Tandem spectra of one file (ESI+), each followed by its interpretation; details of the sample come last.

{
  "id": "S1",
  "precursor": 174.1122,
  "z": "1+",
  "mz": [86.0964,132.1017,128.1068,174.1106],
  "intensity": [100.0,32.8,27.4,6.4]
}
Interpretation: [M+H]+ of C8H15NO3; a weak lead is N-acetyl-l-leucine, CC(=O)NC(CC(C)C)C(=O)O or something close to it. Estimated probability 0.63. Eluted at 117 s.
Peaks: 86.0964: C5H12N+ (C3H4O3 lost); 128.1068: C7H14NO+ (CH2O2 lost); 132.1017: C6H14NO2+ (C2H2O lost); 174.1106: C8H16NO3+ (precursor)
Chance of each structure for C8H15NO3 [M+H]+: N-acetyl-l-leucine, CC(=O)NC(CC(C)C)C(=O)O 0.63; N-Acetyl-allo-isoleucine, CCC(C)C(NC(C)=O)C(=O)O 0.06; N-acetyl-d-norleucine, CCCCC(NC(C)=O)C(=O)O 0.06; other 0.25

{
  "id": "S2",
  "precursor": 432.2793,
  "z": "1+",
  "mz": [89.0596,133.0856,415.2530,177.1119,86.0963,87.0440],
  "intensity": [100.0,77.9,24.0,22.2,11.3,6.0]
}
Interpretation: [M+NH4]+ of C18H38O10, probably Nonaethylene glycol, OCCOCCOCCOCCOCCOCCOCCOCCOCCO. Estimated probability 0.88. Eluted at 122 s.
Peaks: 87.0440: C4H7O2+; 89.0596: C4H9O2+; 133.0856: C6H13O3+; 177.1119: C8H17O4+; 415.2530: C18H39O10+ (NH3 lost)
Chance of each structure for C18H38O10 [M+NH4]+: Nonaethylene glycol, OCCOCCOCCOCCOCCOCCOCCOCCOCCO 0.88; other 0.12

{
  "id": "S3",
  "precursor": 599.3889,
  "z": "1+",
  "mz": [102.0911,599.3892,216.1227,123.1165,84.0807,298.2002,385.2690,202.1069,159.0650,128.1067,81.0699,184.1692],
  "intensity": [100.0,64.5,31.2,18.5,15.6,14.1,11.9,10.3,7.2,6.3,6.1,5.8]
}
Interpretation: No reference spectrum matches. Formula candidates: C31H55N2O9+ 0.39. Small ions: 159.0650 C7H11O4+, 128.1067 C7H14NO+, 123.1165 C9H15+, 102.0911 C5H12NO+, 84.0807 C5H10N+, 81.0699 C6H9+. Eluted at 124 s.

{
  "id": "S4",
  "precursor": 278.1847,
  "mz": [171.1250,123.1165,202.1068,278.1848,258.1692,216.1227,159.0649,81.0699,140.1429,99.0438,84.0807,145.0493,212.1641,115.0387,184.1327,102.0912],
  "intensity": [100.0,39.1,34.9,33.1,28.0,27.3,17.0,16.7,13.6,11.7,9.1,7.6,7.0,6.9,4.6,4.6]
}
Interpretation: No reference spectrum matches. Formula: undetermined. Small ions: 140.1429 C9H18N+, 123.1165 C9H15+, 99.0438 C5H7O2+, 84.0807 C5H10N+, 81.0699 C6H9+. Eluted at 125 s.

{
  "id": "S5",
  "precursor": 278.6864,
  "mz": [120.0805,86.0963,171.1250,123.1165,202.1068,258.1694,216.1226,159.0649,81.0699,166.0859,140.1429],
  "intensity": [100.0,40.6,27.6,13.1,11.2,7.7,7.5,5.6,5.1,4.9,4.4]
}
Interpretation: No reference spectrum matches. Formula: undetermined. Eluted at 126 s.

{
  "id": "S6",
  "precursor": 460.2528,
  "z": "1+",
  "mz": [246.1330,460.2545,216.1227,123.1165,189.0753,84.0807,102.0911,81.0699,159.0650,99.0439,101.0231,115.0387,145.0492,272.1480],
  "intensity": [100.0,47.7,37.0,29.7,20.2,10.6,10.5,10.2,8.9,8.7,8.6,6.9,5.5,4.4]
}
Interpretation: Likely formula C22H37NO9 ([M+H]+, ion C22H38NO9+). Estimated probability 0.87. Eluted at 127 s.
Peaks: 81.0699: C6H9+; 84.0807: C5H10N+; 99.0439: C5H7O2+; 101.0231: C4H5O3+; 102.0911: C5H12NO+; 115.0387: C5H7O3+; 123.1165: C9H15+; 145.0492: C6H9O4+; 159.0650: C7H11O4+; 189.0753: C8H13O5+; 216.1227: C10H18NO4+; 246.1330: C11H20NO5+; 272.1480: C13H22NO5+ (C9H16O4 lost); 460.2545: C22H38NO9+ (precursor)
Chance of each structure for C22H37NO9 [M+H]+: COC(=O)CCC(=O)OC1CC(C)(C)N(CCOC(=O)CCC(=O)OCCO)C(C)(C)C1 (in silico) 0.20; other 0.80

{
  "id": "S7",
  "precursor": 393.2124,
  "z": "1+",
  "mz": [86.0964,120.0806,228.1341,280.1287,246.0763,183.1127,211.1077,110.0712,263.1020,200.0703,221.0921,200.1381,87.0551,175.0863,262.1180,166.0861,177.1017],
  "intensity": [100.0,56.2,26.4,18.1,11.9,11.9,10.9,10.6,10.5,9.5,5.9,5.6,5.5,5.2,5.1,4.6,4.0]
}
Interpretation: [M+H]+ of C19H28N4O5; a weak lead is Leu-Asn-Phe, CC(C)CC(N)C(=O)NC(CC(N)=O)C(=O)NC(Cc1ccccc1)C(=O)O or something close to it. Likely class: Polypeptides. Estimated probability 0.52. Eluted at 129 s.
Peaks: 86.0964: C5H12N+; 87.0551: C3H7N2O+; 110.0712: C5H8N3+; 120.0806: C8H10N+; 166.0861: C9H12NO2+; 175.0863: C10H11N2O+; 177.1017: C10H13N2O+; 183.1127: C9H15N2O2+; 200.0703: C12H10NO2+ (C7H19N3O3 lost); 200.1381: C9H18N3O2+ (C10H11NO3 lost); 211.1077: C10H15N2O3+ (C9H14N2O2 lost); 221.0921: C11H13N2O3+ (C8H16N2O2 lost); 228.1341: C10H18N3O3+ (C9H11NO2 lost); 246.0763: C13H12NO4+ (C6H17N3O lost); 262.1180: C13H16N3O3+ (C6H13NO2 lost); 263.1020: C13H15N2O4+ (C6H14N2O lost); 280.1287: C13H18N3O4+ (C6H11NO lost)
Chance of each structure for C19H28N4O5 [M+H]+: Leu-Asn-Phe, CC(C)CC(N)C(=O)NC(CC(N)=O)C(=O)NC(Cc1ccccc1)C(=O)O 0.30; Ile-Asn-Phe, CCC(C)C(N)C(=O)NC(CC(N)=O)C(=O)NC(Cc1ccccc1)C(=O)O 0.10; other 0.60

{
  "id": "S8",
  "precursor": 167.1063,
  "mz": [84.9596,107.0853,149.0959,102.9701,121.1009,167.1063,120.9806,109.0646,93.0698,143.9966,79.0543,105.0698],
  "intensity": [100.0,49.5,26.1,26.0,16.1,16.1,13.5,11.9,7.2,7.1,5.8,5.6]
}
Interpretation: The ion is C10H15O2+. May be an in-source fragment. Much of the strong signal is not assigned to this ion. Eluted at 130 s.

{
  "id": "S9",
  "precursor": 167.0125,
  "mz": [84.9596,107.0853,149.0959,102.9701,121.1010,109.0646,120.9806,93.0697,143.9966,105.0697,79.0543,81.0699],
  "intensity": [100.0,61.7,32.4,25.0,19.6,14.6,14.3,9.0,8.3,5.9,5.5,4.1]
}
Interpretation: Probably not a sample metabolite as such: calcium adduct ion, CaC5H7N2O2+. This scan alone may not settle the call. Estimated probability 0.70. Eluted at 130 s.

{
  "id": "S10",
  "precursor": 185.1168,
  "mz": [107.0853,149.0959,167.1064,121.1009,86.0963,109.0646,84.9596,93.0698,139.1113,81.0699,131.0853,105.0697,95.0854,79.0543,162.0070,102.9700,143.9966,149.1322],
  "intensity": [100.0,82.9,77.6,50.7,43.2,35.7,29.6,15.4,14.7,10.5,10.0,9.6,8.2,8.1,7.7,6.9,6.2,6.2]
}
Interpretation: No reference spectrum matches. Formula: undetermined. Neutral losses: H2O to 167.1064, 2 H2O to 149.0959, CH2O2 to 139.1113, CH2O2 + H2O to 121.1009. Small ions: 139.1113 C9H15O+, 121.1009 C9H13+, 109.0646 C7H9O+, 107.0853 C8H11+, 95.0854 C7H11+, 93.0698 C7H9+, 81.0699 C6H9+, 79.0543 C6H7+. Eluted at 132 s.

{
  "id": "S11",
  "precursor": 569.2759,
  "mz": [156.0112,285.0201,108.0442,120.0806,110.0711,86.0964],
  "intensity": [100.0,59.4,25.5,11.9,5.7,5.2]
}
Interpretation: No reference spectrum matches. Formula: undetermined. Small ions: 120.0806 C8H10N+, 110.0711 C5H8N3+, 108.0442 C6H6NO+, 86.0964 C5H12N+. Eluted at 134 s.

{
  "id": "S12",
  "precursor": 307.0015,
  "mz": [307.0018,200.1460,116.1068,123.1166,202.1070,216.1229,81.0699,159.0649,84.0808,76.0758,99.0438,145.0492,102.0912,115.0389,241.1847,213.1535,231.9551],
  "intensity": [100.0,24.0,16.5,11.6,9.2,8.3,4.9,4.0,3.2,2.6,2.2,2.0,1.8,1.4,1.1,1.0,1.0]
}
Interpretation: The ion is C10H9ClN4NaO2S+. Another ion of the same compound would help confirm this. Eluted at 135 s.

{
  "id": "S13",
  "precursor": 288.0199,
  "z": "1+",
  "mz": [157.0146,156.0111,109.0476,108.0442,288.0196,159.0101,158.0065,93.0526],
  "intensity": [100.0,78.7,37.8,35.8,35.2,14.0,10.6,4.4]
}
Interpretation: [M+H]+ of C10H10ClN3O3S, probably Cc1onc(NS(=O)(=O)c2ccc(N)cc2)c1Cl. Estimated probability 0.73. Eluted at 136 s.
Peaks: 108.0442: C6H6NO+ (C4H5ClN2O2S lost); 156.0111: C6H6NO2S+ (C4H5ClN2O lost); 159.0101: C6H7O3S+ (C4H4ClN3 lost); 288.0196: C10H11ClN3O3S+ (precursor)
Chance of each structure for C10H10ClN3O3S [M+H]+: Cc1onc(NS(=O)(=O)c2ccc(N)cc2)c1Cl 0.73; other 0.27

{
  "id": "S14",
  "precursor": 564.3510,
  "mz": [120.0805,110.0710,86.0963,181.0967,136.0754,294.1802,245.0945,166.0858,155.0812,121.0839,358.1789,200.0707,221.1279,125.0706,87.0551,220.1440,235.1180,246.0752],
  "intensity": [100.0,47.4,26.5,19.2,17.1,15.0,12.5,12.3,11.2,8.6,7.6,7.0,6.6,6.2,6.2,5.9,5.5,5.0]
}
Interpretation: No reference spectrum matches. Formula: undetermined. Small ions: 155.0812 C7H11N2O2+, 136.0754 C8H10NO+, 125.0706 C6H9N2O+, 120.0805 C8H10N+, 110.0710 C5H8N3+, 87.0551 C3H7N2O+, 86.0963 C5H12N+. Eluted at 138 s.

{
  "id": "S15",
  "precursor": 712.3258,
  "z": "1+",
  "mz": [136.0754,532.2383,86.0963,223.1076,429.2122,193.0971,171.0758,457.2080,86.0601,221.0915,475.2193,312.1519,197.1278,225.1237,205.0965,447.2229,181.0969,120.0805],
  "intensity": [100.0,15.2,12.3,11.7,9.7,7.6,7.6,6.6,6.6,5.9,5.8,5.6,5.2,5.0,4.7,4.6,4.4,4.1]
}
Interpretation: Likely formula C34H45N7O10 ([M+H]+, ion C34H46N7O10+). Estimated probability 0.88. Eluted at 139 s.
Peaks: 86.0601: C4H8NO+; 86.0963: C5H12N+; 120.0805: C8H10N+; 136.0754: C8H10NO+; 171.0758: C7H11N2O3+; 181.0969: C9H13N2O2+; 193.0971: C10H13N2O2+; 197.1278: C10H17N2O2+; 205.0965: C11H13N2O2+; 221.0915: C11H13N2O3+; 223.1076: C11H15N2O3+; 225.1237: C11H17N2O3+; 457.2080: C23H29N4O6+; 532.2383: C25H34N5O8+ (C9H12N2O2 lost)
Chance of each structure for C34H45N7O10 [M+H]+: CC(C)CC(NC(=O)C1CCC(=O)N1)C(=O)NC(CO)C(=O)NC(Cc1ccc(O)cc1)C(=O)NCC(=O)NC(Cc1ccc(O)cc1)C(N)=O (in silico) 0.11; CCC(C)C(NC(=O)C1CCC(=O)N1)C(=O)NC(CO)C(=O)NC(Cc1ccc(O)cc1)C(=O)NCC(=O)NC(Cc1ccc(O)cc1)C(N)=O (in silico) 0.03; other 0.86

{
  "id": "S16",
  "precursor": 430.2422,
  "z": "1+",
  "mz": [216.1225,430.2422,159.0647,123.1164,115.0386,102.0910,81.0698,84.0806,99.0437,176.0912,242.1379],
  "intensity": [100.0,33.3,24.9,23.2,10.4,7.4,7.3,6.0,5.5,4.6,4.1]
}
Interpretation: [M+H]+ of C21H35NO8, probably COC(=O)CCC(=O)OCCN1C(C)(C)CC(OC(=O)CCC(=O)OC)CC1(C)C. Likely class: Carboxylic acids and derivatives. Estimated probability 0.78. Eluted at 145 s.
Peaks: 81.0698: C6H9+; 84.0806: C5H10N+ tetrahydropyridinium (piperidine type); 99.0437: C5H7O2+; 102.0910: C5H12NO+; 115.0386: C5H7O3+; 123.1164: C9H15+; 159.0647: C7H11O4+; 176.0912: C7H14NO4+; 216.1225: C10H18NO4+; 242.1379: C12H20NO4+ (C9H16O4 lost); 430.2422: C21H36NO8+ (precursor)
Chance of each structure for C21H35NO8 [M+H]+: COC(=O)CCC(=O)OCCN1C(C)(C)CC(OC(=O)CCC(=O)OC)CC1(C)C 0.78; other 0.22

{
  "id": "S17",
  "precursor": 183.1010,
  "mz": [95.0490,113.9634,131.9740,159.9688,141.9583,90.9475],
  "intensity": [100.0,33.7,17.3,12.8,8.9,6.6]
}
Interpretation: Likely formula C10H14O3 ([M+H]+, ion C10H15O3+). Estimated probability 0.79. Eluted at 146 s.
Peaks: 95.0490: C6H7O+ (C4H8O2 lost)
Chance of each structure for C10H14O3 [M+H]+: CC=CC=CC(=O)OCC=CCO (in silico) 0.14; other 0.86

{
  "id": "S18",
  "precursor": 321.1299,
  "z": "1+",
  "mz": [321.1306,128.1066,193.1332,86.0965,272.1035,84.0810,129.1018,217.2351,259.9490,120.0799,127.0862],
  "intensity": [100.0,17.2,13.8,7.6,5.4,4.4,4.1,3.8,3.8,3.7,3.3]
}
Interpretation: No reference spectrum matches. Formula: undetermined. Small ions: 129.1018 C6H13N2O+, 128.1066 C7H14NO+, 127.0862 C6H11N2O+, 120.0799 C8H10N+, 86.0965 C5H12N+, 84.0810 C5H10N+. Eluted at 147 s.

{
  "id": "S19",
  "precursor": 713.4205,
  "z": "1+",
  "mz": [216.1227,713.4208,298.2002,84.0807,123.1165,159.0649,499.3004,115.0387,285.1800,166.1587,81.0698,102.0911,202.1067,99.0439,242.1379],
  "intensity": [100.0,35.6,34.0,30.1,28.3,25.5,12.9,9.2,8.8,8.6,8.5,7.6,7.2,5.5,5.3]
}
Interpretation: Ion formula probably C36H61N2O12+. Estimated probability 0.67. Eluted at 149 s.
Peaks: 81.0698: C6H9+; 84.0807: C5H10N+; 99.0439: C5H7O2+; 102.0911: C5H12NO+; 115.0387: C5H7O3+; 123.1165: C9H15+; 159.0649: C7H11O4+; 166.1587: C11H20N+; 202.1067: C9H16NO4+; 216.1227: C10H18NO4+; 242.1379: C12H20NO4+; 285.1800: C14H25N2O4+; 298.2002: C16H28NO4+; 499.3004: C25H43N2O8+; 713.4208: C36H61N2O12+ (precursor)

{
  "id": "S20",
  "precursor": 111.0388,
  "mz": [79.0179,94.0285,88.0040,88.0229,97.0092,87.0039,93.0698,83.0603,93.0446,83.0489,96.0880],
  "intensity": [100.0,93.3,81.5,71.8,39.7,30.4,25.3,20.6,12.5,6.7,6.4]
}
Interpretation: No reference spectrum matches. Formula: undetermined. Eluted at 154 s.

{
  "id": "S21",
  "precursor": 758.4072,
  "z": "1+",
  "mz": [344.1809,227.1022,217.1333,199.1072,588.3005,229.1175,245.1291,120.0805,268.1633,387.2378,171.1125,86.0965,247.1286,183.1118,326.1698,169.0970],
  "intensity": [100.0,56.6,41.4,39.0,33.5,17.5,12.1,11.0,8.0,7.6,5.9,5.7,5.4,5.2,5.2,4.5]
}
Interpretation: Likely formula C37H55N7O10 ([M+H]+, ion C37H56N7O10+). Estimated probability 0.82. Eluted at 155 s.
Peaks: 86.0965: C5H12N+; 120.0805: C8H10N+; 169.0970: C8H13N2O2+; 171.1125: C8H15N2O2+; 183.1118: C9H15N2O2+; 199.1072: C9H15N2O3+; 217.1333: C13H17N2O+; 227.1022: C10H15N2O4+; 229.1175: C10H17N2O4+; 326.1698: C15H24N3O5+; 588.3005: C29H42N5O8+ (C8H14N2O2 lost)
Chance of each structure for C37H55N7O10 [M+H]+: CC(NC(=O)C(N)C(C)C)C(=O)N1CCCC1C(=O)NC(Cc1ccccc1)C(=O)N1CCCC1C(=O)NC(CCC(=O)O)C(=O)NC(C(=O)O)C(C)C (in silico) 0.15; other 0.85

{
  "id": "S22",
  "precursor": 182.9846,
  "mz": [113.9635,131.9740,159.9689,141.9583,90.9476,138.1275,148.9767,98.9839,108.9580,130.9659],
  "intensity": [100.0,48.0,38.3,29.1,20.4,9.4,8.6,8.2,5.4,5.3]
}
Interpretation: Likely inorganic or metal-containing ion. Estimated probability 0.80. Eluted at 156 s.

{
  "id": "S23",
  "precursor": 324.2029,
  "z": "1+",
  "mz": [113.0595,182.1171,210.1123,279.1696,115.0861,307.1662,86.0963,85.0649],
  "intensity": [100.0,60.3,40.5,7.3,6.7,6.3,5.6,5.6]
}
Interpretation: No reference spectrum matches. Formula: undetermined. Small ions: 115.0861 C5H11N2O+, 113.0595 C6H9O2+, 86.0963 C5H12N+, 85.0649 C5H9O+. Eluted at 158 s.

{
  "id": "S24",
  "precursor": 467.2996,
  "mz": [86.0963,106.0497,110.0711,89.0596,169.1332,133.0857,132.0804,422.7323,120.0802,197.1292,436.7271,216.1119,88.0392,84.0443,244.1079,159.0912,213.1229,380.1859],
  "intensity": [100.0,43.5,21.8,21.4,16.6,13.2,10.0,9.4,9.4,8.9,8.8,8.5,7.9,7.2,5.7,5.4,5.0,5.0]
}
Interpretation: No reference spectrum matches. Formula: undetermined. Small ions: 169.1332 C9H17N2O+, 159.0912 C10H11N2+, 133.0857 C6H13O3+, 132.0804 C9H10N+, 120.0802 C8H10N+, 110.0711 C5H8N3+, 106.0497 C3H8NO3+, 89.0596 C4H9O2+, 88.0392 C3H6NO2+, 86.0963 C5H12N+, 84.0443 C4H6NO+. Eluted at 163 s.

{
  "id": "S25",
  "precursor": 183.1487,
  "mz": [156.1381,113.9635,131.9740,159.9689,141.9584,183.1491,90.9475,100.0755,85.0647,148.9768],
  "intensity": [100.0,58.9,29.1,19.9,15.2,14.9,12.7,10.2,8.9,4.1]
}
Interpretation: The ion is C10H19N2O+. This scan alone may not settle the call. Much of the strong signal is not assigned to this ion. Eluted at 164 s.

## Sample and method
Sample origin: Homo sapiens
Mass spectrometer: Q Exactive
Preparation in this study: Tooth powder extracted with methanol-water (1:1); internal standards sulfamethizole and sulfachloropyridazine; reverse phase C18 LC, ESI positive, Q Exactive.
Extract: methanol-water (1:1)
Method: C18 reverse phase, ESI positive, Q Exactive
Material: tooth powder
Clinical group: no disease reported
Dataset: phase2 1000 teeth
Accession: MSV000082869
